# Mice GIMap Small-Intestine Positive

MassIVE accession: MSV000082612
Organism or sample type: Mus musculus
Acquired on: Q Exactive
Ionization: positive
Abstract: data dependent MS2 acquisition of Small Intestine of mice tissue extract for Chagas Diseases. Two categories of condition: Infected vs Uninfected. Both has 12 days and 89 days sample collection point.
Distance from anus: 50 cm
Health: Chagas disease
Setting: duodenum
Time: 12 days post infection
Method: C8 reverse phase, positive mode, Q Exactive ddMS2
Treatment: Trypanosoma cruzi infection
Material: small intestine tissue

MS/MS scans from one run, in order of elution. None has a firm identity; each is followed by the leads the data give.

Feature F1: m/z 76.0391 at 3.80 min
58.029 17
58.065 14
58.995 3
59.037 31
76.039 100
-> C2H6NO2+; most likely C2H5NO2 as [M+H]+. No structure assigned.
Fragment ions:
- 76.039: C2H6NO2+ (precursor)
- 58.029: C2H4NO+ loss of H2O
Possible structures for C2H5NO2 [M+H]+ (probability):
- aci-nitroethane, CC=[N+]([O-])O (0.22)
- Acetohydroxamic acid, CC(=O)NO (0.11)
- N-hydroxy-N-methylformamide, CN(O)C=O (0.04)
- N-methoxymethanimine oxide, C=[N+]([O-])OC (0.03)
- none of these (0.60)

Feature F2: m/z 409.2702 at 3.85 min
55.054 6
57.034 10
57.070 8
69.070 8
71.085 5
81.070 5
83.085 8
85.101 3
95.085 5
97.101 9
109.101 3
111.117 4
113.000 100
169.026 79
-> C20H42O6P+; most likely C20H41O6P as [M+H]+. No structure assigned.
Fragment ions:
- 169.026: C4H10O5P+
- 113.000: CH6O4P+
- 97.101: C7H13+
- 95.085: C7H11+
- 83.085: C6H11+
- 81.070: C6H9+
- 71.085: C5H11+
- 69.070: C5H9+
- 57.070: C4H9+
- 57.034: C3H5O+
- 55.054: C4H7+
Possible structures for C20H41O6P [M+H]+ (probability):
- CCCCCCCCCCCCCCCC1OCC(COP(=O)(O)OC)O1 (in silico) (0.19)
- none of these (0.81)

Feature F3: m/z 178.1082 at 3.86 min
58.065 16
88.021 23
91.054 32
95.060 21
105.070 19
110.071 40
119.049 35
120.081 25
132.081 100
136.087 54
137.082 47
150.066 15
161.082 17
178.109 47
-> Ion formula C8H12N5+; adduct and structure open.
Fragment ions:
- 178.109: C8H12N5+ (precursor)
- 161.082: C8H9N4+ loss of NH3
- 137.082: C6H9N4+ loss of C2H3N
- 136.087: C7H10N3+ loss of CH2N2
- 110.071: C5H8N3+ loss of C3H4N2
- 95.060: C5H7N2+ loss of C3H5N3
- 58.065: C3H8N+ loss of C5H4N4

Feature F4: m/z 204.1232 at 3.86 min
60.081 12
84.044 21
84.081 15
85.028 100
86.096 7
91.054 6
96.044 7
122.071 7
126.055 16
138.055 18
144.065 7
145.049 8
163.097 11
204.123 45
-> Tentative composition C9H18NO4+. The call may need more than this one scan.
Fragment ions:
- 204.123: C9H18NO4+ (precursor)
- 145.049: C6H9O4+ loss of C3H9N
- 144.065: C6H10NO3+ loss of C3H8O
- 138.055: C7H8NO2+ loss of C2H10O2
- 126.055: C6H8NO2+ loss of C3H10O2
- 96.044: C5H6NO+ loss of C4H12O3
- 91.054: C7H7+ loss of C2H11NO4
- 86.096: C5H12N+ loss of C4H6O4
- 85.028: C4H5O2+ loss of C5H13NO2
- 84.081: C5H10N+ loss of C4H8O4
- 84.044: C4H6NO+ loss of C5H12O3
- 60.081: C3H10N+ loss of C6H8O4
Possible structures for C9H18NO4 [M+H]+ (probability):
- Acetylcarnitine, CC(=O)OC(CC(=O)O)C[N+](C)(C)C (0.30)
- none of these (0.70)

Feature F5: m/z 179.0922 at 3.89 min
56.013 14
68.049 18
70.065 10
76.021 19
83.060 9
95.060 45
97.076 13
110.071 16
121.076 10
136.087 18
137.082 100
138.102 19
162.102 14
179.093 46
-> C8H11N4O+; most likely C8H10N4O as [M+H]+. No structure assigned.
Fragment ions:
- 179.093: C8H11N4O+ (precursor)
- 137.082: C6H9N4+ loss of C2H2O
- 136.087: C7H10N3+ loss of HNCO
- 121.076: C7H9N2+ loss of CH2N2O
- 110.071: C5H8N3+ loss of C3H3NO
- 97.076: C5H9N2+ loss of C3H2N2O
- 95.060: C5H7N2+ loss of C3H4N2O
- 83.060: C4H7N2+ loss of C4H4N2O
- 70.065: C4H8N+ loss of C4H3N3O
- 68.049: C4H6N+ loss of C4H5N3O
- 56.013: C2H2NO+ loss of C6H9N3

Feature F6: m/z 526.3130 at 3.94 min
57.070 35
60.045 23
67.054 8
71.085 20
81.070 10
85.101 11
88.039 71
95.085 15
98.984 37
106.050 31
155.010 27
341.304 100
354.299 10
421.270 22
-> Tentatively the lipid LPS 18:0 (C24H48NO9P, [M+H]+).
Fragment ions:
- 421.270: C21H42O6P+ loss of C3H7NO3
- 354.299: C21H40NO3+ loss of C3H9O6P
- 341.304: C21H41O3+ loss of C3H8NO6P
- 155.010: C3H8O5P+
- 106.050: C3H8NO3+
- 98.984: H4O4P+
- 95.085: C7H11+
- 88.039: C3H6NO2+
- 85.101: C6H13+
- 81.070: C6H9+
- 71.085: C5H11+
- 67.054: C5H7+
- 60.045: C2H6NO+
- 57.070: C4H9+

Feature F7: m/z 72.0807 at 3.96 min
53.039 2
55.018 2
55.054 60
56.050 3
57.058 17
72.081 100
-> Ion formula C4H10N+; adduct and structure open.
Fragment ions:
- 72.081: C4H10N+ (precursor)
- 56.050: C3H6N+ loss of CH4
- 55.054: C4H7+ loss of NH3

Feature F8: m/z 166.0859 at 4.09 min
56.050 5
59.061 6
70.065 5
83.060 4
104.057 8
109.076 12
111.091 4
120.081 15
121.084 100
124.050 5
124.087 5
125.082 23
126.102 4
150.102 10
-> Ion formula C9H12NO2+; adduct and structure open. Some main peaks are unassigned, so the spectrum may be mixed.

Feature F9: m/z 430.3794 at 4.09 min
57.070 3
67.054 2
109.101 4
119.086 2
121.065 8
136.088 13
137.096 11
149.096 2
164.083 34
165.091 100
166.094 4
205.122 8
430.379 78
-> Fragments with one fitting formula: 137.096 C9H13O+, 121.065 C8H9O+. Formula: undetermined. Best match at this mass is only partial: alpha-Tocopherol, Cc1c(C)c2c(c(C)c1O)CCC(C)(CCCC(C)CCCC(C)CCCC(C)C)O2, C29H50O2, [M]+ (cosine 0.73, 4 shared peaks).

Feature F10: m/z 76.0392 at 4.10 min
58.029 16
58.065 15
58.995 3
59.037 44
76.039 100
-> C2H6NO2+; most likely C2H5NO2 as [M+H]+. No structure assigned.
Fragment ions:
- 76.039: C2H6NO2+ (precursor)
- 58.029: C2H4NO+ loss of H2O
Possible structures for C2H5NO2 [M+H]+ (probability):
- aci-nitroethane, CC=[N+]([O-])O (0.22)
- Acetohydroxamic acid, CC(=O)NO (0.11)
- N-hydroxy-N-methylformamide, CN(O)C=O (0.04)
- N-methoxymethanimine oxide, C=[N+]([O-])OC (0.03)
- none of these (0.60)

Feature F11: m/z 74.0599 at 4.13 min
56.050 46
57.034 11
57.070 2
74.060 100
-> [M+H]+ of C3H7NO; best candidate, uncertain: Aminoacetone, CC(=O)CN.
Fragment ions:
- 74.060: C3H8NO+ (precursor)
- 57.034: C3H5O+ loss of NH3
- 56.050: C3H6N+ loss of H2O
Possible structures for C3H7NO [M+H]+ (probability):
- Aminoacetone, CC(=O)CN (0.52)
- none of these (0.48)

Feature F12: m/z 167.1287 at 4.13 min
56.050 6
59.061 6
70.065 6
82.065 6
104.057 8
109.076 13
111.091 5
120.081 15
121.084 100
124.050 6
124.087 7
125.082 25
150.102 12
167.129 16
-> Ion formula C8H15N4+; adduct and structure open. Some main peaks are unassigned, so the spectrum may be mixed.

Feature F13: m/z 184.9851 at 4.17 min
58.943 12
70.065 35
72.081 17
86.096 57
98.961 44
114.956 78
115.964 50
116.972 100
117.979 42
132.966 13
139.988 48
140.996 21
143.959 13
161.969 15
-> Likely inorganic or metal-containing ion.

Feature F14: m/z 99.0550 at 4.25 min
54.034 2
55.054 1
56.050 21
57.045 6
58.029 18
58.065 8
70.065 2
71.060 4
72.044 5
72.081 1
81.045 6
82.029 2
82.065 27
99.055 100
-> Ion formula C4H7N2O+; adduct and structure open.
Fragment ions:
- 99.055: C4H7N2O+ (precursor)
- 82.029: C4H4NO+ loss of NH3
- 81.045: C4H5N2+ loss of H2O
- 72.044: C3H6NO+ loss of HCN
- 71.060: C3H7N2+ loss of CO
- 58.029: C2H4NO+ loss of C2H3N
- 57.045: C2H5N2+ loss of C2H2O
- 56.050: C3H6N+ loss of HNCO
- 54.034: C3H4N+ loss of CH3NO

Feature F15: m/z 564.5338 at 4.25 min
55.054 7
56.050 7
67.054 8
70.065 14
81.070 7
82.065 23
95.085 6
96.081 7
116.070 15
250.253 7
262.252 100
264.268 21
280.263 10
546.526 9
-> Tentatively the lipid Cer 36:2;O2 (C36H69NO3, [M+H]+).
Fragment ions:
- 280.263: C18H34NO+
- 264.268: C18H34N+
- 262.252: C18H32N+
- 250.253: C17H32N+
- 116.070: C5H10NO2+
- 96.081: C6H10N+
- 95.085: C7H11+
- 82.065: C5H8N+
- 81.070: C6H9+
- 70.065: C4H8N+
- 67.054: C5H7+
- 56.050: C3H6N+
- 55.054: C4H7+

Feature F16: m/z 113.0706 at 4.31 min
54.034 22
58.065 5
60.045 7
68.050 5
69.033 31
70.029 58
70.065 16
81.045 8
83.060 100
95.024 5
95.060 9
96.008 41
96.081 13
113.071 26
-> C5H9N2O+; most likely C5H8N2O as [M+H]+. No structure assigned.
Fragment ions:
- 113.071: C5H9N2O+ (precursor)
- 95.060: C5H7N2+ loss of H2O
- 83.060: C4H7N2+ loss of CH2O
- 81.045: C4H5N2+ loss of CH4O
- 70.065: C4H8N+ loss of HNCO
- 70.029: C3H4NO+ loss of C2H5N
- 69.033: C4H5O+ loss of CH4N2
- 68.050: C4H6N+ loss of CH3NO
- 60.045: C2H6NO+ loss of C3H3N
- 58.065: C3H8N+ loss of C2HNO
- 54.034: C3H4N+ loss of C2H5NO
Possible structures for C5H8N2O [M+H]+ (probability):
- 2H-pyrimidin-1-ylmethanol, OCN1C=CC=NC1 (0.13)
- none of these (0.87)

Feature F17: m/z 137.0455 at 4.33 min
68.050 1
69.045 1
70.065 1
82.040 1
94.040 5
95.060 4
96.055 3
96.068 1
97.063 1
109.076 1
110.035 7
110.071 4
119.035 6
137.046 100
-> [M+H]+ of C5H4N4O; best candidate, uncertain: Hypoxanthine, Oc1ncnc2nc[nH]c12.
Fragment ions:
- 137.046: C5H5N4O+ (precursor)
- 119.035: C5H3N4+ loss of H2O
- 110.035: C4H4N3O+ loss of HCN
- 94.040: C4H4N3+ loss of HNCO
- 82.040: C3H4N3+ loss of C2HNO
- 69.045: C3H5N2+ loss of C2N2O
Possible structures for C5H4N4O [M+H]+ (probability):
- Hypoxanthine, Oc1ncnc2nc[nH]c12 (0.66)
- Allopurinol, Oc1ncnc2n[nH]cc12 (0.05)
- none of these (0.29)

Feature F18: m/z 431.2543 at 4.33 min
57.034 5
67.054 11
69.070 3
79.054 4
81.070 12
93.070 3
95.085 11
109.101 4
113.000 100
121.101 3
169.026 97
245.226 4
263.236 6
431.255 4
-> Tentative composition C20H41NaO6P+. This scan alone may not settle the call.
Fragment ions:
- 431.255: C20H41NaO6P+ (precursor)
- 263.236: C18H31O+ loss of C2H10NaO5P
- 109.101: C8H13+
- 95.085: C7H11+
- 81.070: C6H9+
- 67.054: C5H7+
- 57.034: C3H5O+
Possible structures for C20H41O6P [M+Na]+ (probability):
- CCCCCCCCCCCCCCCC1OCC(COP(=O)(O)OC)O1 (in silico) (0.11)
- none of these (0.89)

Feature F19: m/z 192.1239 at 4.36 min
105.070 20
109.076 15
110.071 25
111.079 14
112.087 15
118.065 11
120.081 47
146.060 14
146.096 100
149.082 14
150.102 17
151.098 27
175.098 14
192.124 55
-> Tentative composition C9H14N5+.
Fragment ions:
- 192.124: C9H14N5+ (precursor)
- 175.098: C9H11N4+ loss of NH3
- 151.098: C7H11N4+ loss of C2H3N
- 150.102: C8H12N3+ loss of CH2N2
- 149.082: C7H9N4+ loss of C2H5N
- 112.087: C5H10N3+ loss of C4H4N2
- 110.071: C5H8N3+ loss of C4H6N2
- 109.076: C6H9N2+ loss of C3H5N3

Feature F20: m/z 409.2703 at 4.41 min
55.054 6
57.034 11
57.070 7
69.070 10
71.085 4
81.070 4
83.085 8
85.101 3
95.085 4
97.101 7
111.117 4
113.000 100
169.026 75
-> C20H42O6P+; most likely C20H41O6P as [M+H]+. No structure assigned.
Fragment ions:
- 169.026: C4H10O5P+
- 113.000: CH6O4P+
- 97.101: C7H13+
- 95.085: C7H11+
- 83.085: C6H11+
- 71.085: C5H11+
- 69.070: C5H9+
- 57.070: C4H9+
- 57.034: C3H5O+
- 55.054: C4H7+
Possible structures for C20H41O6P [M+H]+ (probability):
- CCCCCCCCCCCCCCCC1OCC(COP(=O)(O)OC)O1 (in silico) (0.19)
- none of these (0.81)

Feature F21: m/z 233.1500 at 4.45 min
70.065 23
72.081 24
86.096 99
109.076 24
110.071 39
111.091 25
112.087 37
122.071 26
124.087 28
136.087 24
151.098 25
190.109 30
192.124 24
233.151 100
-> Tentative composition C11H17N6+.
Fragment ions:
- 233.151: C11H17N6+ (precursor)
- 192.124: C9H14N5+ loss of C2H3N
- 190.109: C9H12N5+ loss of C2H5N
- 151.098: C7H11N4+ loss of C4H6N2
- 136.087: C7H10N3+ loss of C4H7N3
- 124.087: C6H10N3+ loss of C5H7N3
- 122.071: C6H8N3+ loss of C5H9N3
- 112.087: C5H10N3+ loss of C6H7N3
- 111.091: C6H11N2+ loss of C5H6N4
- 110.071: C5H8N3+ loss of C6H9N3
- 109.076: C6H9N2+ loss of C5H8N4
- 86.096: C5H12N+ loss of C6H5N5
- 72.081: C4H10N+ loss of C7H7N5
- 70.065: C4H8N+ loss of C7H9N5

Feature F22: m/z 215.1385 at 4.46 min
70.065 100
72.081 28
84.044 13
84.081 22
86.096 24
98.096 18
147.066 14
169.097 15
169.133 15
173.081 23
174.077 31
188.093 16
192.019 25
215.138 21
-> C10H19N2O3+; most likely C10H18N2O3 as [M+H]+. No structure assigned.
Fragment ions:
- 215.138: C10H19N2O3+ (precursor)
- 169.133: C9H17N2O+ loss of CH2O2
- 169.097: C8H13N2O2+ loss of C2H6O
- 98.096: C6H12N+ loss of C4H7NO3
- 86.096: C5H12N+ loss of C5H7NO3
- 84.081: C5H10N+ loss of C5H9NO3
- 84.044: C4H6NO+ loss of C6H13NO2
- 72.081: C4H10N+ loss of C6H9NO3
- 70.065: C4H8N+ loss of C6H11NO3

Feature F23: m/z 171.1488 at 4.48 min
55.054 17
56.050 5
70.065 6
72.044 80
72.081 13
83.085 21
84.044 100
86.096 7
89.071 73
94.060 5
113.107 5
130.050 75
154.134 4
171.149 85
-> Tentative composition C9H19N2O+.
Fragment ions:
- 171.149: C9H19N2O+ (precursor)
- 113.107: C6H13N2+ loss of C3H6O
- 89.071: C3H9N2O+ loss of C6H10
- 86.096: C5H12N+ loss of C4H7NO
- 84.044: C4H6NO+ loss of C5H13N
- 83.085: C6H11+ loss of C3H8N2O
- 72.081: C4H10N+ loss of C5H9NO
- 72.044: C3H6NO+ loss of C6H13N
- 70.065: C4H8N+ loss of C5H11NO
- 56.050: C3H6N+ loss of C6H13NO
- 55.054: C4H7+ loss of C5H12N2O

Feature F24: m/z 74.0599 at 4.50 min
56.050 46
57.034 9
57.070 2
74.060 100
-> [M+H]+ of C3H7NO; best candidate, uncertain: Aminoacetone, CC(=O)CN.
Fragment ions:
- 74.060: C3H8NO+ (precursor)
- 57.034: C3H5O+ loss of NH3
- 56.050: C3H6N+ loss of H2O
Possible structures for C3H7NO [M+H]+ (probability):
- Aminoacetone, CC(=O)CN (0.52)
- none of these (0.48)

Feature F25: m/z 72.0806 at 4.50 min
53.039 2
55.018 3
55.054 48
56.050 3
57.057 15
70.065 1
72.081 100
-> Ion formula C4H10N+; adduct and structure open.
Fragment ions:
- 72.081: C4H10N+ (precursor)
- 56.050: C3H6N+ loss of CH4
- 55.054: C4H7+ loss of NH3

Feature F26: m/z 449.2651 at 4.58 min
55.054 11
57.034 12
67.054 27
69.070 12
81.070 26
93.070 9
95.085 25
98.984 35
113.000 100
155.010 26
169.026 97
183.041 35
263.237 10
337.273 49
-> C22H42O7P+; most likely C22H41O7P as [M+H]+. No structure assigned.
Fragment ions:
- 337.273: C21H37O3+ loss of CH5O4P
- 263.237: C18H31O+ loss of C4H11O6P
- 183.041: C5H12O5P+
- 169.026: C4H10O5P+
- 155.010: C3H8O5P+
- 113.000: CH6O4P+
- 98.984: H4O4P+
- 95.085: C7H11+
- 93.070: C7H9+
- 81.070: C6H9+
- 69.070: C5H9+
- 67.054: C5H7+
- 57.034: C3H5O+
- 55.054: C4H7+
Possible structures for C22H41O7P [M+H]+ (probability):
- CCCCCC=CCC=CCCCCCCCC(=O)OCC(O)COP(=O)(O)OC (0.44)
- CCCCCC=CCC=CCCCCCCCC(=O)OC(CO)COP(=O)(O)OC (in silico) (0.05)
- none of these (0.51)

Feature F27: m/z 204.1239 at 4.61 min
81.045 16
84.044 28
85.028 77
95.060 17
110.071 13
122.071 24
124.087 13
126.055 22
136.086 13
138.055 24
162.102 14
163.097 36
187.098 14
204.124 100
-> Tentative composition C10H14N5+.
Fragment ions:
- 204.124: C10H14N5+ (precursor)
- 187.098: C10H11N4+ loss of NH3
- 163.097: C8H11N4+ loss of C2H3N
- 162.102: C9H12N3+ loss of CH2N2
- 136.086: C7H10N3+ loss of C3H4N2
- 124.087: C6H10N3+ loss of C4H4N2
- 122.071: C6H8N3+ loss of C4H6N2
- 110.071: C5H8N3+ loss of C5H6N2
- 95.060: C5H7N2+ loss of C5H7N3
- 81.045: C4H5N2+ loss of C6H9N3

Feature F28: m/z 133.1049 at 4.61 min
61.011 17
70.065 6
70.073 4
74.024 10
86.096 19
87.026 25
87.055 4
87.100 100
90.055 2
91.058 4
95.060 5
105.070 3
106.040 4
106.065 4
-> Neutral losses: CH2O2 to 87.100. Formula: undetermined. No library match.

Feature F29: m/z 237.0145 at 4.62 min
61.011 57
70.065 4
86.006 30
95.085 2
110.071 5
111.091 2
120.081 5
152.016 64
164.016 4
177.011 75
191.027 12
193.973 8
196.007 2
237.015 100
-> [M+H]+ of C10H8N2OS2; best candidate, uncertain: 2-(4,5-dihydro-1,3-thiazol-2-yl)-1,3-benzothiazol-6-ol, Oc1ccc2nc(C3=NCCS3)sc2c1.
Fragment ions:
- 237.015: C10H9N2OS2+ (precursor)
- 191.027: C9H7N2OS+ loss of CH2S
- 177.011: C8H5N2OS+ loss of C2H4S
- 164.016: C8H6NOS+ loss of C2H3NS
- 152.016: C7H6NOS+ loss of C3H3NS
- 86.006: C3H4NS+ loss of C7H5NOS
- 61.011: C2H5S+ loss of C8H4N2OS
Possible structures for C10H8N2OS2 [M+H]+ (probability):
- 2-(4,5-dihydro-1,3-thiazol-2-yl)-1,3-benzothiazol-6-ol, Oc1ccc2nc(C3=NCCS3)sc2c1 (0.51)
- 2-(4,5-dihydro-1,3-thiazol-2-yl)-1,2-benzothiazol-3-one, O=c1c2ccccc2sn1C1=NCCS1 (0.04)
- 2-(4,5-dihydro-1,3-thiazol-2-yl)-1,3-benzothiazol-4-ol, Oc1cccc2sc(C3=NCCS3)nc12 (0.04)
- none of these (0.41)
